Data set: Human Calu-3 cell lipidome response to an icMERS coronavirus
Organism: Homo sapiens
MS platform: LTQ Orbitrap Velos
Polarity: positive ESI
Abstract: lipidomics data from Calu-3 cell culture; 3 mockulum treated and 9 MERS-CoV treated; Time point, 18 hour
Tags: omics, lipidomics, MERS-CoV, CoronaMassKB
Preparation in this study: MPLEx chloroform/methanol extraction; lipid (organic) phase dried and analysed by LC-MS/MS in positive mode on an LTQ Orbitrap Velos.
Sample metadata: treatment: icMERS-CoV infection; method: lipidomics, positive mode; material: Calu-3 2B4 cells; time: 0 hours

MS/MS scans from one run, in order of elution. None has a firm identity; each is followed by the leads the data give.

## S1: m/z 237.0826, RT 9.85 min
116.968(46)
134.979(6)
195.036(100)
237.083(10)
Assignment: Probably not a sample metabolite as such: calcium adduct ion, CaC8H21O3S+. (p = 0.93)

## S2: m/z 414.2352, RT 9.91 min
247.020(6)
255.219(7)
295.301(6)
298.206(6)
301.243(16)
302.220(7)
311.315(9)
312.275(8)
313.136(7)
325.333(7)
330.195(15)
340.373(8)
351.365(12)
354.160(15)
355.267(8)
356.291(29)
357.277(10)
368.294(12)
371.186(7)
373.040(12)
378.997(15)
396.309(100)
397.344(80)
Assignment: The ion is C21H33N3NaO4+. Another ion of the same compound would help confirm this.

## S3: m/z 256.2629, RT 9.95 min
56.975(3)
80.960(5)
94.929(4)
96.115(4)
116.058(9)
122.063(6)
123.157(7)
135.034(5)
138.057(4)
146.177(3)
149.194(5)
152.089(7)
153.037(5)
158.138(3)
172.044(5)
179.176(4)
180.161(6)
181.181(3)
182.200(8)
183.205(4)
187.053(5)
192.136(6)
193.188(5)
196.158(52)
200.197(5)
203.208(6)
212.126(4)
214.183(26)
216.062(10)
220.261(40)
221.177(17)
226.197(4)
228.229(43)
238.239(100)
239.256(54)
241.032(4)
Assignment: Ion formula probably C16H34NO+. A better scan would help confirm this. Some main peaks are unassigned, so the spectrum may be mixed.

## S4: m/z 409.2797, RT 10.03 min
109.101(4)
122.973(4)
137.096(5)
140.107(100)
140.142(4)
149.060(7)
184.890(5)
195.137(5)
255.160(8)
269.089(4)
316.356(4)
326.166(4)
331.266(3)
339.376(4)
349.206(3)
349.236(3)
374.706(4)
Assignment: Ion formula probably C21H37N4O4+. Another ion of the same compound would help confirm this. (p = 0.80).
Fragment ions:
  137.096 C9H13O+
  140.107 C8H14NO+
  149.060 C9H9O2+
  255.160 C14H23O4+

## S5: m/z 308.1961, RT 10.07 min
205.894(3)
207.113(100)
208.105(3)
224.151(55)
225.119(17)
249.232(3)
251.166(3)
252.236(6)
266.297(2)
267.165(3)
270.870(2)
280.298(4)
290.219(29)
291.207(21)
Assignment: Ion formula probably C16H26N3O3+. A better scan would help confirm this.

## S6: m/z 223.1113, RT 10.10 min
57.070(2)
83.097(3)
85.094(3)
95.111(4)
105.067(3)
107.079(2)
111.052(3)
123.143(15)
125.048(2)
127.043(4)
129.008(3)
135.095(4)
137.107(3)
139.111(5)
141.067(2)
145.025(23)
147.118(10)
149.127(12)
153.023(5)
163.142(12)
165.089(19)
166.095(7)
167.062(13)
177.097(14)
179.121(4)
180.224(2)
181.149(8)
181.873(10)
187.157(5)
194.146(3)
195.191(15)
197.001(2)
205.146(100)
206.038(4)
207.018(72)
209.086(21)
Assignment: The ion is C16H15O+. A better scan would help confirm this. Some main peaks are unassigned, so the spectrum may be mixed.

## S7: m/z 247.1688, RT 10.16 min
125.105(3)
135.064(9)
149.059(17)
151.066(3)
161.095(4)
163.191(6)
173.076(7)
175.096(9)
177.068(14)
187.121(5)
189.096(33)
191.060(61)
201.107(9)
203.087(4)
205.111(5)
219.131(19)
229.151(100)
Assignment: The ion is C16H23O2+. A better scan would help confirm this. Some main peaks are unassigned, so the spectrum may be mixed.

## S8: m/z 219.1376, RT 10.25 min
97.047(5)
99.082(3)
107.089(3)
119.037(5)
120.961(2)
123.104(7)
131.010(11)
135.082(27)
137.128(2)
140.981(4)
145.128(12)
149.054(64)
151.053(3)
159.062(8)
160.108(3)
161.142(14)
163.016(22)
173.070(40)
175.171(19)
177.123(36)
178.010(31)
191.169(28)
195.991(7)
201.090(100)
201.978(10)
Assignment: The ion is C14H19O2+. A better scan would help confirm this. Some main peaks are unassigned, so the spectrum may be mixed.

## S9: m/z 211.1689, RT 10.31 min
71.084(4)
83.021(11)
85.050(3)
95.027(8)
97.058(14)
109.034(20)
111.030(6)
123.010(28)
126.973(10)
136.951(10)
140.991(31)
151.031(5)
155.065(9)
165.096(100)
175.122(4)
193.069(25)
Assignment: The ion is C13H23O2+. A better scan would help confirm this. Some main peaks are unassigned, so the spectrum may be mixed.

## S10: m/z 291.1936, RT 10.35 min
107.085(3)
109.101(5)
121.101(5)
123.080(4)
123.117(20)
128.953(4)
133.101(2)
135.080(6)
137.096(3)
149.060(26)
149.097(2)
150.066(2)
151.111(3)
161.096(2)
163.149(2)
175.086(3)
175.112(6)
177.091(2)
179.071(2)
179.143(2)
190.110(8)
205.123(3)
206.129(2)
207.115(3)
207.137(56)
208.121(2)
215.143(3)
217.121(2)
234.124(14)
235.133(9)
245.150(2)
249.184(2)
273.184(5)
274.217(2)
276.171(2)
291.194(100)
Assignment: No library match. No confident formula. Small ions: 137.096 C9H13O+, 135.080 C9H11O+, 123.117 C9H15+, 121.101 C9H13+, 109.101 C8H13+.

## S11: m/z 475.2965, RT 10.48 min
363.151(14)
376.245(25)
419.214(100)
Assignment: Ion formula probably C28H44O4P+. A better scan would help confirm this. Some main peaks are unassigned, so the spectrum may be mixed.

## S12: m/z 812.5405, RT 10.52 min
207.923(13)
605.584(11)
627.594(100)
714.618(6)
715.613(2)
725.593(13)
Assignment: Ion formula probably C44H79NO10P+.

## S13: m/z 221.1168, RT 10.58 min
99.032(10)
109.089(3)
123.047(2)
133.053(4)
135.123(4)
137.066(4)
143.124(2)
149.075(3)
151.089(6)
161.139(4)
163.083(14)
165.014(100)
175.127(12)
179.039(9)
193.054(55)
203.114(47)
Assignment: The ion is C13H17O3+. A better scan would help confirm this. Some main peaks are unassigned, so the spectrum may be mixed.

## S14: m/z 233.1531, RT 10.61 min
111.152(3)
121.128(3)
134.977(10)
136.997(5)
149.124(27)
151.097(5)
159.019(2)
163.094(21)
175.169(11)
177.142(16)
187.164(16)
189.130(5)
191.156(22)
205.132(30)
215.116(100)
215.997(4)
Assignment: The ion is C15H21O2+. A better scan would help confirm this. Some main peaks are unassigned, so the spectrum may be mixed.

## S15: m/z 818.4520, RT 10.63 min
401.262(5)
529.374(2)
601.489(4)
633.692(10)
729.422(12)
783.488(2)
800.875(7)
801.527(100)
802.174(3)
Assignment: Ion formula probably C40H68NO16+. A better scan would help confirm this. Some main peaks are unassigned, so the spectrum may be mixed.

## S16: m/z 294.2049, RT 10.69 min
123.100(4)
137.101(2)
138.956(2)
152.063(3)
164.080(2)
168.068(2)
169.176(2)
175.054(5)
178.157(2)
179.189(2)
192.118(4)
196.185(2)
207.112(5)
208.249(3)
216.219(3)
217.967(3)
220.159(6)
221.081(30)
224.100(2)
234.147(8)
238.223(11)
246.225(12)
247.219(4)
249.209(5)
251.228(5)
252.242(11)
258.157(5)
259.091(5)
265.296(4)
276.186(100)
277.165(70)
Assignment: Ion formula probably C17H28NO3+. Some main peaks are unassigned, so the spectrum may be mixed.
